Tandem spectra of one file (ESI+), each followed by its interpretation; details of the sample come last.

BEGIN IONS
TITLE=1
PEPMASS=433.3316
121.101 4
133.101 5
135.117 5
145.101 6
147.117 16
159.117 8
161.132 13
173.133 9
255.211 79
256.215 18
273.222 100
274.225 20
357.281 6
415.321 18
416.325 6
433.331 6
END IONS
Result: [M+H]+ of C27H44O4; a weak lead is Barbourgenin, CC1C2C(CC3C4CCC5CC(O)CCC5(C)C4CCC32C)OC12CCC(CO)CO2 or something close to it. RT = 319 s.
Fragment ions: 433.331 C27H45O4+ (precursor) | 415.321 C27H43O3+ (H2O lost) | 273.222 C19H29O+ (C8H16O3 lost) | 255.211 C19H27+ (C8H18O4 lost) | 173.133 C13H17+ | 161.132 C12H17+ | 159.117 C12H15+ | 147.117 C11H15+ | 145.101 C11H13+ | 135.117 C10H15+ | 133.101 C10H13+ | 121.101 C9H13+

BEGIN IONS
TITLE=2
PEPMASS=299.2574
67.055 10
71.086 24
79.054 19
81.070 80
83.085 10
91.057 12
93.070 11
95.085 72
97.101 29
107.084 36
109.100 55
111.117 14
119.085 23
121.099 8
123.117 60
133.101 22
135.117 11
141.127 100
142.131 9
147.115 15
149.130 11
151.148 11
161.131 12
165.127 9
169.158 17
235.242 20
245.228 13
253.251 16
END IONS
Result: Tentatively 10-Oxooctadecanoic acid, CCCCCCCCC(=O)CCCCCCCCC(=O)O (C18H34O3, [M+H]+). Class: Fatty Acyls. RT = 343 s.
Ranked candidates for C18H34O3 [M+H]+: 65% 10-Oxooctadecanoic acid, CCCCCCCCC(=O)CCCCCCCCC(=O)O | 35% none of these
Fragment ions: 235.242 C17H31+ (CH2O2 + H2O lost) | 169.158 C11H21O+ (C7H14O2 lost) | 151.148 C11H19+ (C7H16O3 lost) | 141.127 C9H17O+ (C9H18O2 lost) | 135.117 C10H15+ (C8H20O3 lost) | 133.101 C10H13+ (C8H22O3 lost) | 123.117 C9H15+ (C9H20O3 lost) | 119.085 C9H11+ (C9H24O3 lost) | 111.117 C8H15+ (C10H20O3 lost) | 109.100 C8H13+ (C10H22O3 lost) | 97.101 C7H13+ | 95.085 C7H11+ | 93.070 C7H9+ | 83.085 C6H11+ | 81.070 C6H9+ | 79.054 C6H7+ | 71.086 C5H11+ | 67.055 C5H7+

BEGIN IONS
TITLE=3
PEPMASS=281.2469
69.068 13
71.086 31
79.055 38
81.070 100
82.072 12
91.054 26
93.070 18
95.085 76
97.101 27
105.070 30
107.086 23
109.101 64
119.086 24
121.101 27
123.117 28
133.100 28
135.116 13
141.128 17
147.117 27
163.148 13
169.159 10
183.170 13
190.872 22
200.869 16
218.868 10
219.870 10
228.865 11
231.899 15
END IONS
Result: Tentatively the lipid FA 18:1;O (C18H34O3, [M+H-H2O]+). RT = 346 s.
Fragment ions: 169.159 C11H21O+ (C7H12O lost) | 163.148 C12H19+ (C6H14O2 lost) | 147.117 C11H15+ (C7H18O2 lost) | 141.128 C9H17O+ (C9H16O lost) | 133.100 C10H13+ (C8H20O2 lost) | 123.117 C9H15+ (C9H18O2 lost) | 121.101 C9H13+ (C9H20O2 lost) | 119.086 C9H11+ (C9H22O2 lost) | 109.101 C8H13+ (C10H20O2 lost) | 107.086 C8H11+ (C10H22O2 lost) | 105.070 C8H9+ (C10H24O2 lost) | 97.101 C7H13+ (C11H20O2 lost) | 95.085 C7H11+ (C11H22O2 lost) | 93.070 C7H9+ (C11H24O2 lost) | 91.054 C7H7+ (C11H26O2 lost) | 81.070 C6H9+ | 79.055 C6H7+ | 71.086 C5H11+

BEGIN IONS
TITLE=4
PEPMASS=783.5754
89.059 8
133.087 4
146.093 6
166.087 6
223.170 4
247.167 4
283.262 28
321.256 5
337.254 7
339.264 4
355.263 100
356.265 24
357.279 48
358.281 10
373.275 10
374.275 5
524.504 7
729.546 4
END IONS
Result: [M+H]+ of C48H78O8; a weak lead is CC(CCC(=O)O)C1CCC2C3C(O)CC4CC(OC(=O)CCC(C)C5CCC6C7C(O)CC8CC(O)CCC8(C)C7CC(O)C56C)CCC4(C)C3CCC12C or something close to it. RT = 353 s.
Ranked candidates for C48H78O8 [M+H]+: 24% CC(CCC(=O)O)C1CCC2C3C(O)CC4CC(OC(=O)CCC(C)C5CCC6C7C(O)CC8CC(O)CCC8(C)C7CC(O)C56C)CCC4(C)C3CCC12C | 12% CC(CCC(=O)OC1CCC2(C)C(C1)CC(O)C1C2CC(O)C2(C)C(C(C)CCC(=O)O)CCC12)C1CCC2C3CCC4CC(O)CCC4(C)C3CC(O)C12C | 7% CC(CCC(=O)OC1CCC2(C)C(C1)CC(O)C1C2CC(O)C2(C)C(C(C)CCC(=O)O)CCC12)C1CCC2C3C(O)CC4CC(O)CCC4(C)C3CCC12C | 57% none of these
Fragment ions: 729.546 C48H73O5+ (3 H2O lost) | 373.275 C24H37O3+ | 357.279 C24H37O2+ | 355.263 C24H35O2+ | 337.254 C24H33O+ | 283.262 C18H35O2+ | 223.170 C14H23O2+

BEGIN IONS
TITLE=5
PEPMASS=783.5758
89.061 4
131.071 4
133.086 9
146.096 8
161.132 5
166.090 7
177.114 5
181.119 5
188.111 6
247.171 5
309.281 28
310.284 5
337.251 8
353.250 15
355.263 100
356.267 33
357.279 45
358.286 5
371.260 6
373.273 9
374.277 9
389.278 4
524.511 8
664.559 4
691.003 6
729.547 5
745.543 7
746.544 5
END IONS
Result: [M+H]+ of C48H78O8; a weak lead is CC(CCC(=O)O)C1CCC2C3C(O)CC4CC(OC(=O)CCC(C)C5CCC6C7C(O)CC8CC(O)CCC8(C)C7CC(O)C56C)CCC4(C)C3CCC12C or something close to it. A better scan would help confirm this. RT = 358 s.
Ranked candidates for C48H78O8 [M+H]+: 27% CC(CCC(=O)O)C1CCC2C3C(O)CC4CC(OC(=O)CCC(C)C5CCC6C7C(O)CC8CC(O)CCC8(C)C7CC(O)C56C)CCC4(C)C3CCC12C | 7% CC(CCC(=O)OC1CCC2(C)C(C1)CC(O)C1C2CC(O)C2(C)C(C(C)CCC(=O)O)CCC12)C1CCC2C3CCC4CC(O)CCC4(C)C3CC(O)C12C | 5% CC(CCC(=O)OC1CCC2(C)C(C1)CC(O)C1C2CC(O)C2(C)C(C(C)CCC(=O)O)CCC12)C1CCC2C3C(O)CC4CC(O)CCC4(C)C3CCC12C | 61% none of these
Fragment ions: 729.547 C48H73O5+ (3 H2O lost) | 373.273 C24H37O3+ | 371.260 C24H35O3+ | 357.279 C24H37O2+ | 355.263 C24H35O2+ | 337.251 C24H33O+ | 131.071 C6H11O3+

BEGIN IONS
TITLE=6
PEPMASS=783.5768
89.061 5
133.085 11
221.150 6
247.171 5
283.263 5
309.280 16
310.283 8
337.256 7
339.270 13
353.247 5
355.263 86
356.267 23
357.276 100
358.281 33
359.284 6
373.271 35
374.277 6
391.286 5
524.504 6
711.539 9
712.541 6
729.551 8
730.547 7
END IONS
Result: Ion formula probably C48H79O8+. A better scan would help confirm this. RT = 359 s

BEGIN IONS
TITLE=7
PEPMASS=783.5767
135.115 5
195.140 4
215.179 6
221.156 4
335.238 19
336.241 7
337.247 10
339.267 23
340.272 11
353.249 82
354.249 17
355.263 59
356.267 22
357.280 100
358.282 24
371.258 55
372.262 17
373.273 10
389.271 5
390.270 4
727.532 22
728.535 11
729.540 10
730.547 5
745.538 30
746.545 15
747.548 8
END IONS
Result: [M+H]+ of C48H78O8; a weak lead is CC(CCC(=O)OC1CCC2(C)C(C1)CC(O)C1C2CC(O)C2(C)C(C(C)CCC(=O)O)CCC12)C1CCC2C3C(O)CC4CC(O)CCC4(C)C3CCC12C or something close to it. Class: Steroids and steroid derivatives. RT = 373 s.
Ranked candidates for C48H78O8 [M+H]+: 16% CC(CCC(=O)O)C1CCC2C3C(O)CC4CC(OC(=O)CCC(C)C5CCC6C7C(O)CC8CC(O)CCC8(C)C7CC(O)C56C)CCC4(C)C3CCC12C | 12% CC(CCC(=O)OC1CCC2(C)C(C1)CC(O)C1C2CC(O)C2(C)C(C(C)CCC(=O)O)CCC12)C1CCC2C3C(O)CC4CC(O)CCC4(C)C3CCC12C | 10% CC(CCC(=O)OC1CCC2(C)C(C1)CC(O)C1C2CC(O)C2(C)C(C(C)CCC(=O)O)CCC12)C1CCC2C3CCC4CC(O)CCC4(C)C3CC(O)C12C | 62% none of these
Fragment ions: 728.535 C48H72O5+• | 373.273 C24H37O3+ | 371.258 C24H35O3+ | 357.280 C24H37O2+ | 355.263 C24H35O2+ | 353.249 C24H33O2+ | 339.267 C24H35O+ | 335.238 C24H31O+ | 215.179 C16H23+

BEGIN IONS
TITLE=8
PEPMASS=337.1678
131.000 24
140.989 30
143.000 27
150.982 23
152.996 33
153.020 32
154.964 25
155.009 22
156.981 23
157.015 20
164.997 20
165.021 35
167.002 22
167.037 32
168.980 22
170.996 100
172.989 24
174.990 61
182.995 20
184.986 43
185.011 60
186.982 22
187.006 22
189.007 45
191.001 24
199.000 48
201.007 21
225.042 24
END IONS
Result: Reads as metal adduct ion. RT = 395 s

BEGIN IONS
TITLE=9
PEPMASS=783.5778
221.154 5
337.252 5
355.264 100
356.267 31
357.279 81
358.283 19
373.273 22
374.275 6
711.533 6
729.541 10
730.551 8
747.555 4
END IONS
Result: [M+H]+ of C48H78O8; a weak lead is CC(CCC(=O)O)C1CCC2C3C(O)CC4CC(OC(=O)CCC(C)C5CCC6C7C(O)CC8CC(O)CCC8(C)C7CC(O)C56C)CCC4(C)C3CCC12C or something close to it. RT = 404 s.
Ranked candidates for C48H78O8 [M+H]+: 37% CC(CCC(=O)O)C1CCC2C3C(O)CC4CC(OC(=O)CCC(C)C5CCC6C7C(O)CC8CC(O)CCC8(C)C7CC(O)C56C)CCC4(C)C3CCC12C | 12% CC(CCC(=O)OC1CCC2(C)C(C1)CC(O)C1C2CC(O)C2(C)C(C(C)CCC(=O)O)CCC12)C1CCC2C3CCC4CC(O)CCC4(C)C3CC(O)C12C | 7% CC(CCC(=O)OC1CCC2(C)C(C1)CC(O)C1C2CC(O)C2(C)C(C(C)CCC(=O)O)CCC12)C1CCC2C3C(O)CC4CC(O)CCC4(C)C3CCC12C | 44% none of these
Fragment ions: 747.555 C48H75O6+ (2 H2O lost) | 711.533 C48H71O4+ (H8O4 lost) | 373.273 C24H37O3+ | 357.279 C24H37O2+ | 355.264 C24H35O2+ | 337.252 C24H33O+ | 221.154 C14H21O2+

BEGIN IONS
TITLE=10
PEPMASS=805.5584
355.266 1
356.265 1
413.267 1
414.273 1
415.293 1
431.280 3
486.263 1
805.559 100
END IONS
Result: [M+Na]+ of C48H78O8; a weak lead is CC(CCC(=O)O)C1CCC2C3C(O)CC4CC(OC(=O)CCC(C)C5CCC6C7C(O)CC8CC(O)CCC8(C)C7CC(O)C56C)CCC4(C)C3CCC12C or something close to it. Another ion of the same compound would help confirm this. RT = 404 s.
Fragment ions: 805.559 C48H78NaO8+ (precursor) | 486.263 C28H38O7+• | 431.280 C26H39O5+

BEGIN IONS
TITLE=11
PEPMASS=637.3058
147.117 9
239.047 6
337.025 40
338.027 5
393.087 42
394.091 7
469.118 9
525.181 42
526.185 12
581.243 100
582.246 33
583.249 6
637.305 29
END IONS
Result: Ion formula probably C33H51O8P2+. RT = 409 s.
Ranked candidates for C33H50O8P2 [M+H]+: 47% CC(C)(C)c1ccc(OP2(=O)OCC3(CO2)COP(=O)(Oc2ccc(C(C)(C)C)cc2C(C)(C)C)OC3)c(C(C)(C)C)c1 | 53% none of these
Fragment ions: 637.305 C33H51O8P2+ (precursor) | 581.243 C29H43O8P2+ (C4H8 lost) | 525.181 C25H35O8P2+ (C8H16 lost) | 469.118 C21H27O8P2+ (C12H24 lost) | 393.087 C15H23O8P2+ | 337.025 C11H15O8P2+ | 239.047 C11H12O4P+ | 147.117 C11H15+

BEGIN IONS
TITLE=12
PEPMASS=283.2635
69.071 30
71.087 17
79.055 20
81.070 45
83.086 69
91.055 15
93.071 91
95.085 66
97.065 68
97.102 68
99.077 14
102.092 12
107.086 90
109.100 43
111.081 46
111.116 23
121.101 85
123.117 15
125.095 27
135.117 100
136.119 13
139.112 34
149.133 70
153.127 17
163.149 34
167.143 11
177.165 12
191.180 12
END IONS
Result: Likely formula C18H34O2 ([M+H]+, ion C18H35O2+). Class: Fatty Acyls. RT = 425 s.
Fragment ions: 167.143 C11H19O+ (C7H16O lost) | 153.127 C10H17O+ (C8H18O lost) | 149.133 C11H17+ (C7H18O2 lost) | 139.112 C9H15O+ (C9H20O lost) | 135.117 C10H15+ (C8H20O2 lost) | 125.095 C8H13O+ (C10H22O lost) | 123.117 C9H15+ (C9H20O2 lost) | 121.101 C9H13+ (C9H22O2 lost) | 111.116 C8H15+ (C10H20O2 lost) | 111.081 C7H11O+ (C11H24O lost) | 109.100 C8H13+ (C10H22O2 lost) | 107.086 C8H11+ (C10H24O2 lost) | 97.102 C7H13+ (C11H22O2 lost) | 97.065 C6H9O+ (C12H26O lost) | 95.085 C7H11+ (C11H24O2 lost) | 93.071 C7H9+ (C11H26O2 lost) | 91.055 C7H7+ (C11H28O2 lost) | 83.086 C6H11+ | 81.070 C6H9+ | 79.055 C6H7+

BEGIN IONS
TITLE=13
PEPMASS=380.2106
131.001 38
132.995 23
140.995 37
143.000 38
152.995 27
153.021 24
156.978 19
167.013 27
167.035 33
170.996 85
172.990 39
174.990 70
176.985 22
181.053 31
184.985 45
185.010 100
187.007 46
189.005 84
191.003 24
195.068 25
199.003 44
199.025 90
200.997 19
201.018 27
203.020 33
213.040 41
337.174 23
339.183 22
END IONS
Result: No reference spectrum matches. No formula scored well. RT = 428 s

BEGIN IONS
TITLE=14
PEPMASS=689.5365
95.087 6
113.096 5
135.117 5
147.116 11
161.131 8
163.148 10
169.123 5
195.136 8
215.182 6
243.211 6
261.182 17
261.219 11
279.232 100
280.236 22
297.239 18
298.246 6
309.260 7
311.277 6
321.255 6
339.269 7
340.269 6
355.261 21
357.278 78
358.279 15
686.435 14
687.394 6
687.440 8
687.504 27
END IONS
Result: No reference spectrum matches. No formula scored well. Fragments with one fitting formula: 169.123 C10H17O2+, 163.148 C12H19+, 147.116 C11H15+, 135.117 C10H15+, 113.096 C7H13O+. RT = 443 s

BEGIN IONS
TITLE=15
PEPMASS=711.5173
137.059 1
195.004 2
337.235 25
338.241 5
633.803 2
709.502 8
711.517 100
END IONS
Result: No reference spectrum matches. Ranked ion formulas (unconfirmed): C39H71N2O9+ (91% of fragment height). RT = 444 s

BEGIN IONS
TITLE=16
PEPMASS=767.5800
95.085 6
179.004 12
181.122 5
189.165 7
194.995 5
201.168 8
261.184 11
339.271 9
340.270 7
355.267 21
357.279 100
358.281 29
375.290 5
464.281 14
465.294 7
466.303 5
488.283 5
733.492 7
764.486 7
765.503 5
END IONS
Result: Likely formula C48H78O7 ([M+H]+, ion C48H79O7+). RT = 445 s.
Fragment ions: 375.290 C24H39O3+ | 357.279 C24H37O2+ | 261.184 C17H25O2+ | 181.122 C11H17O2+ | 95.085 C7H11+

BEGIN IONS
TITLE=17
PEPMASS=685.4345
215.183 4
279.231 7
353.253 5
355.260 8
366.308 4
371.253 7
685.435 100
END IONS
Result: The ion is C42H63NaO4P+. Another ion of the same compound would help confirm this. RT = 448 s

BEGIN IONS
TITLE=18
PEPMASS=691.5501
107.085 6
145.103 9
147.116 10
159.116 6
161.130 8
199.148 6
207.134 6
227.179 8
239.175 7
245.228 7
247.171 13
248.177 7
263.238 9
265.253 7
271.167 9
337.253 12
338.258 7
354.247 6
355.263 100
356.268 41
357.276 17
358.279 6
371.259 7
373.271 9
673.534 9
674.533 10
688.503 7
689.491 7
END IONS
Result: Likely formula C42H74O7 ([M+H]+, ion C42H75O7+). A better scan would help confirm this. RT = 452 s.
Ranked candidates for C42H74O7 [M+H]+: 12% CCCCCCC(O)CCCCCCCCCCC(=O)OC1CCC2(C)C(C1)CC(O)C1C2CC(O)C2(C)C(C(C)CCC(=O)O)CCC12 (in silico) | 3% CCCCCCC(CCCCCCCCCCC(=O)O)OC(=O)CCC(C)C1CCC2C3C(O)CC4CC(O)CCC4(C)C3CC(O)C12C (in silico) | 85% none of these
Fragment ions: 371.259 C24H35O3+ | 355.263 C24H35O2+ | 337.253 C24H33O+ | 265.253 C18H33O+ | 263.238 C18H31O+ | 227.179 C17H23+ | 199.148 C15H19+ | 159.116 C12H15+ | 147.116 C11H15+ | 107.085 C8H11+

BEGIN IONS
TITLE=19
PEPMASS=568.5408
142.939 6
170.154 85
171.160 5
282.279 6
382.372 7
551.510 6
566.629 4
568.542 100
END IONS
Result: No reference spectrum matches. Ranked ion formulas (unconfirmed): C34H70N3O3+ (54% of fragment height). Fragments with one fitting formula: 170.154 C10H20NO+. RT = 455 s
